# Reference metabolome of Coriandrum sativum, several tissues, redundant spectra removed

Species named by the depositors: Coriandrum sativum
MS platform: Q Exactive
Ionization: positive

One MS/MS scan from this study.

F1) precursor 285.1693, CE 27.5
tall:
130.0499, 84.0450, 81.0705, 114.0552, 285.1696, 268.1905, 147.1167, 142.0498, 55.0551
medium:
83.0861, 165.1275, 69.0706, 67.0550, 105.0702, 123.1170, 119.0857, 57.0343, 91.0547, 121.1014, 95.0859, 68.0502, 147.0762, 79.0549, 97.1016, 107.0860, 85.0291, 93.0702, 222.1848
Best ion formula, uncertain: C15H25O5+.
Peak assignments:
- 285.1696 precursor
- 165.1275 C11H17O+ loss of C4H8O4
- 147.1167 C11H15+ loss of C4H10O5
- 123.1170 C9H15+ loss of C6H10O5
- 121.1014 C9H13+ loss of C6H12O5
- 119.0857 C9H11+ loss of C6H14O5
- 107.0860 C8H11+ loss of C7H14O5
- 105.0702 C8H9+ loss of C7H16O5
- 97.1016 C7H13+ loss of C8H12O5
- 95.0859 C7H11+ loss of C8H14O5
- 93.0702 C7H9+ loss of C8H16O5
- 91.0547 C7H7+ loss of C8H18O5
- 85.0291 C4H5O2+
- 83.0861 C6H11+
- 81.0705 C6H9+
- 79.0549 C6H7+
- 69.0706 C5H9+
- 67.0550 C5H7+
- 57.0343 C3H5O+
- 55.0551 C4H7+
